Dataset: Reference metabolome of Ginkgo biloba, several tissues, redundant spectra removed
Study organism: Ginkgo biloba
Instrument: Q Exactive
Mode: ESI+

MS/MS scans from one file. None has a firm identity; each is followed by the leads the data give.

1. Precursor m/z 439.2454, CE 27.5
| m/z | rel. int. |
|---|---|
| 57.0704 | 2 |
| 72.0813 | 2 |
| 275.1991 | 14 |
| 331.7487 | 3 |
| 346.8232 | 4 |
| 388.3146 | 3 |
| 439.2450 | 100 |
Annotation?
Fragments with one fitting formula: 72.0813 C4H10N+, 57.0704 C4H9+.

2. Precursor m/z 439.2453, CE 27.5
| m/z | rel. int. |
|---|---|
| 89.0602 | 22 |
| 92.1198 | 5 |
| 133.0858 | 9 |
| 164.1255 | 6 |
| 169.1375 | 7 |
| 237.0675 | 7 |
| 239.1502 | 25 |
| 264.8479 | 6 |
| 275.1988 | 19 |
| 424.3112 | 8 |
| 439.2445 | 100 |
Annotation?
Fragments with one fitting formula: 133.0858 C6H13O3+, 89.0602 C4H9O2+. Often a marker: 133.0858 (polyethylene glycol unit), 89.0602 (polyethylene glycol unit); isomers are possible.

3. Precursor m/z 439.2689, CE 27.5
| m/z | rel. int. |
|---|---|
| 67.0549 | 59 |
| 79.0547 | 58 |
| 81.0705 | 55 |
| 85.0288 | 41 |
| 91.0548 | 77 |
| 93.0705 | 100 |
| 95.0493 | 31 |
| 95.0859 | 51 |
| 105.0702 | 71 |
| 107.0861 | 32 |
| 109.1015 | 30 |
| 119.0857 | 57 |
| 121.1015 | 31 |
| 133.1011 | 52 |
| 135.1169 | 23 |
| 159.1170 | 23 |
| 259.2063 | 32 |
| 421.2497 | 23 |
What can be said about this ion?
C24H39O7+; most likely C24H38O7 as [M+H]+. No structure assigned.
Peak formulas, by exact mass: 259.2063 C18H27O+; 159.1170 C12H15+; 135.1169 C10H15+; 133.1011 C10H13+; 121.1015 C9H13+; 119.0857 C9H11+; 109.1015 C8H13+; 107.0861 C8H11+; 105.0702 C8H9+; 95.0859 C7H11+; 95.0493 C6H7O+; 93.0705 C7H9+; 91.0548 C7H7+; 85.0288 C4H5O2+; 81.0705 C6H9+; 79.0547 C6H7+; 67.0549 C5H7+

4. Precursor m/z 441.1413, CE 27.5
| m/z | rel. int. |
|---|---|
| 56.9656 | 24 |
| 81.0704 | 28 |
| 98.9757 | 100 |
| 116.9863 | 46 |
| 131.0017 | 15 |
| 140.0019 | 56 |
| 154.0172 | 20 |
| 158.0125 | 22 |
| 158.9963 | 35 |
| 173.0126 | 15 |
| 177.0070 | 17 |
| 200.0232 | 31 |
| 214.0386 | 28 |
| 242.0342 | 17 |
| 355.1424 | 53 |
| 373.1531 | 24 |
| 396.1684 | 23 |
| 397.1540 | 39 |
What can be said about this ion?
Probably not a sample metabolite as such: calcium adduct ion, CaC17H27N3O8+.

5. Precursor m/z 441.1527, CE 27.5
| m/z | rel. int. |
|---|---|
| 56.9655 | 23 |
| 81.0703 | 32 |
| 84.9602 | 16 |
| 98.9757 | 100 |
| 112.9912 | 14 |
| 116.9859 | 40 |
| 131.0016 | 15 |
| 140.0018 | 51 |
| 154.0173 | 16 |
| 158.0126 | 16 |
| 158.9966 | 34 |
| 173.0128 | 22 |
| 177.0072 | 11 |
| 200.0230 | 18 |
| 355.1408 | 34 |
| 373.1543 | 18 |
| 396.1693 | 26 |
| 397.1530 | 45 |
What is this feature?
Fragments with one fitting formula: 81.0703 C6H9+.

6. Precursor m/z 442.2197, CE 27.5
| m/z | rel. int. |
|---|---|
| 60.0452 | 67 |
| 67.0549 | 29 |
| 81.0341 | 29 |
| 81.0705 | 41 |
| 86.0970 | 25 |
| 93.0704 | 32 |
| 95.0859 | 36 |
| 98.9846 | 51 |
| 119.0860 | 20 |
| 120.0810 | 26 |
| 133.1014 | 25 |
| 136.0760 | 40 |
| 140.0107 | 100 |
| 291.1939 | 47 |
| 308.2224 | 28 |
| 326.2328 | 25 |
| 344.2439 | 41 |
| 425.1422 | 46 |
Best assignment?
C18H37NO9P+; most likely C18H36NO9P as [M+H]+. No structure assigned.
Peak formulas, by exact mass: 344.2439 C18H34NO5+; 140.0107 C2H7NO4P+; 136.0760 C8H10NO+; 133.1014 C10H13+; 120.0810 C8H10N+; 119.0860 C9H11+; 98.9846 H4O4P+; 95.0859 C7H11+; 93.0704 C7H9+; 86.0970 C5H12N+; 81.0705 C6H9+; 81.0341 C5H5O+; 67.0549 C5H7+; 60.0452 C2H6NO+

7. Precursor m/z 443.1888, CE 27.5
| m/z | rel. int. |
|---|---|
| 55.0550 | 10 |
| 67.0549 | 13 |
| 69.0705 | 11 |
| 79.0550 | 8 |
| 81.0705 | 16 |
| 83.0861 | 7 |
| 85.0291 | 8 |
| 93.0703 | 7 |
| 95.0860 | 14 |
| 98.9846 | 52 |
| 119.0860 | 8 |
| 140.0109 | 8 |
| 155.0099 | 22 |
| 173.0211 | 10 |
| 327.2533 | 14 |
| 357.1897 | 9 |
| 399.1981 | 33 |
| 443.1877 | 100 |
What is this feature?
Mass differences fit C3H2O3 to 357.1897. Fragments with one fitting formula: 119.0860 C9H11+, 95.0860 C7H11+, 93.0703 C7H9+, 83.0861 C6H11+.

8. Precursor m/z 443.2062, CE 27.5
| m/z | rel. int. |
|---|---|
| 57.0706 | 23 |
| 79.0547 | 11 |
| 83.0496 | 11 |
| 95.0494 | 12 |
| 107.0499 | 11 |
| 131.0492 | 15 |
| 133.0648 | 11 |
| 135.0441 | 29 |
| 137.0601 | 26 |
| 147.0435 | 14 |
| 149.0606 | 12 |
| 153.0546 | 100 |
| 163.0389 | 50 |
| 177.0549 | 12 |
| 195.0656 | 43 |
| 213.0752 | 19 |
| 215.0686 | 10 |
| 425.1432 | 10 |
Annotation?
Tentative composition C25H31O7+.
Peak formulas, by exact mass: 213.0752 C10H13O5+; 195.0656 C10H11O4+; 177.0549 C10H9O3+; 163.0389 C9H7O3+; 153.0546 C8H9O3+; 149.0606 C9H9O2+; 147.0435 C9H7O2+; 137.0601 C8H9O2+; 135.0441 C8H7O2+; 133.0648 C9H9O+; 131.0492 C9H7O+; 107.0499 C7H7O+; 95.0494 C6H7O+; 83.0496 C5H7O+; 79.0547 C6H7+; 57.0706 C4H9+

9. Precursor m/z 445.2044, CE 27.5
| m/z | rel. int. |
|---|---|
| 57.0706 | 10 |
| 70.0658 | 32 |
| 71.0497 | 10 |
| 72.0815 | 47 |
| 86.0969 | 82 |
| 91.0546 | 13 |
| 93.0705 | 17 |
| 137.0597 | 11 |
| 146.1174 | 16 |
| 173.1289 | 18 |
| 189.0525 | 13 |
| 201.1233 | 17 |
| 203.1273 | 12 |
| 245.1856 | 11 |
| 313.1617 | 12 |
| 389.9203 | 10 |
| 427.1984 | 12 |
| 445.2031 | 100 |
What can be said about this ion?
Mass differences fit C5H8O4 to 313.1617. Fragments with one fitting formula: 173.1289 C8H17N2O2+, 146.1174 C7H16NO2+, 93.0705 C7H9+, 91.0546 C7H7+, 86.0969 C5H12N+, 71.0497 C4H7O+. Often a marker: 91.0546 (benzyl or tropylium), 86.0969 (leucine or isoleucine immonium); isomers are possible.

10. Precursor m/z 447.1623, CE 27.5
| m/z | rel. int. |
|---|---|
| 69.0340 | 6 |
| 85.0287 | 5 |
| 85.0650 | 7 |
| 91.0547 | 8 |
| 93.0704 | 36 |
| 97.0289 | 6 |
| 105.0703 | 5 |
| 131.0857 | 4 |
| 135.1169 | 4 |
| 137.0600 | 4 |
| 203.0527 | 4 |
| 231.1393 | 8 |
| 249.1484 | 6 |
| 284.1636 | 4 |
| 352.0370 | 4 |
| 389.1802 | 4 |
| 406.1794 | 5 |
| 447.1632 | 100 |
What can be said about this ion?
C21H28NaO9+; most likely C21H28O9 as [M+Na]+. No structure assigned.
Peak formulas, by exact mass: 447.1632 precursor; 249.1484 C15H21O3+; 203.0527 C6H12NaO6+; 137.0600 C8H9O2+; 135.1169 C10H15+; 131.0857 C10H11+; 105.0703 C8H9+; 97.0289 C5H5O2+; 93.0704 C7H9+; 91.0547 C7H7+; 85.0650 C5H9O+; 85.0287 C4H5O2+; 69.0340 C4H5O+

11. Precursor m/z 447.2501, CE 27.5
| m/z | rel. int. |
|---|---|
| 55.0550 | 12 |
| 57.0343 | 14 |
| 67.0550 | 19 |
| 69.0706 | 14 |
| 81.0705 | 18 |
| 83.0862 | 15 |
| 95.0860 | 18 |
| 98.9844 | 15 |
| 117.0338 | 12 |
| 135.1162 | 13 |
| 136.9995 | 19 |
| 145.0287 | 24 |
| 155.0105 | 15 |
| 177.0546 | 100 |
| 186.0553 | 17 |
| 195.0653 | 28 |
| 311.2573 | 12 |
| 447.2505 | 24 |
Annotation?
Fragments with one fitting formula: 95.0860 C7H11+, 83.0862 C6H11+.

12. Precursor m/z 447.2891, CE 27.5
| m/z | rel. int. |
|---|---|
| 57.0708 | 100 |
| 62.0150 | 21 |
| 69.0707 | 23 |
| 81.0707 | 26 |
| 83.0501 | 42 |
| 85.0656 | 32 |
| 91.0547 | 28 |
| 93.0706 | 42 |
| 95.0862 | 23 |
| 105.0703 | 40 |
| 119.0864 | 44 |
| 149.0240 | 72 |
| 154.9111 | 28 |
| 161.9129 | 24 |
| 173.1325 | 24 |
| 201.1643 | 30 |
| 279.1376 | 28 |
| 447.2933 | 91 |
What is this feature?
Fragments with one fitting formula: 173.1325 C13H17+, 105.0703 C8H9+, 91.0547 C7H7+. Often a marker: 91.0547 (benzyl or tropylium); isomers are possible.

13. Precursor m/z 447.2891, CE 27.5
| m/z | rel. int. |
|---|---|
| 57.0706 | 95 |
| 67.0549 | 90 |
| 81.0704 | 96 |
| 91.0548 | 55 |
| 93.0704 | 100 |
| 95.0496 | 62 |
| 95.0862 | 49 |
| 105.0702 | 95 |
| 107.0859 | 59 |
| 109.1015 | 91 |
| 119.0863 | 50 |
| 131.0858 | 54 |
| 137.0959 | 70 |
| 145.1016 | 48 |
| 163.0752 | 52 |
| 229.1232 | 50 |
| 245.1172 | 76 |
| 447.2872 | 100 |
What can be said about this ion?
Fragments with one fitting formula: 145.1016 C11H13+, 137.0959 C9H13O+, 131.0858 C10H11+, 109.1015 C8H13+, 107.0859 C8H11+, 105.0702 C8H9+, 95.0862 C7H11+, 95.0496 C6H7O+, 93.0704 C7H9+, 91.0548 C7H7+, 81.0704 C6H9+. Often a marker: 91.0548 (benzyl or tropylium); isomers are possible.

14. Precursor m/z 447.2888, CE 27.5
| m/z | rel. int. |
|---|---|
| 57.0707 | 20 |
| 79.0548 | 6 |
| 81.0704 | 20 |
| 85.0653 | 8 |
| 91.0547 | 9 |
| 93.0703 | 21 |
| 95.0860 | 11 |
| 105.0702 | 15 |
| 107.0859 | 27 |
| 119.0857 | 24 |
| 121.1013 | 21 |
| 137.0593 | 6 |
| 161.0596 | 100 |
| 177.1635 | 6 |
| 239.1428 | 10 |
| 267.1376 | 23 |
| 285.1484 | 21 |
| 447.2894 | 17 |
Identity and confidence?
Tentative composition C30H39O3+.
Peak formulas, by exact mass: 447.2894 precursor; 285.1484 C18H21O3+; 267.1376 C18H19O2+; 239.1428 C17H19O+; 177.1635 C13H21+; 161.0596 C10H9O2+; 137.0593 C8H9O2+; 121.1013 C9H13+; 119.0857 C9H11+; 107.0859 C8H11+; 105.0702 C8H9+; 95.0860 C7H11+; 93.0703 C7H9+; 91.0547 C7H7+; 85.0653 C5H9O+; 81.0704 C6H9+; 79.0548 C6H7+; 57.0707 C4H9+

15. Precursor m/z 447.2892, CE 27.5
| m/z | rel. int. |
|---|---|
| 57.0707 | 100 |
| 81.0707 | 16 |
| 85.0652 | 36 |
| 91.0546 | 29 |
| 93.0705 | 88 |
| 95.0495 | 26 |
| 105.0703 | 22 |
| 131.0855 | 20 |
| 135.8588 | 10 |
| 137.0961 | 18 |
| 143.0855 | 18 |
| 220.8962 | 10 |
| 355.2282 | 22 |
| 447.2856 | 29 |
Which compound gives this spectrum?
Fragments with one fitting formula: 143.0855 C11H11+, 137.0961 C9H13O+, 131.0855 C10H11+, 105.0703 C8H9+, 95.0495 C6H7O+, 93.0705 C7H9+, 91.0546 C7H7+, 85.0652 C5H9O+. Often a marker: 91.0546 (benzyl or tropylium); isomers are possible.
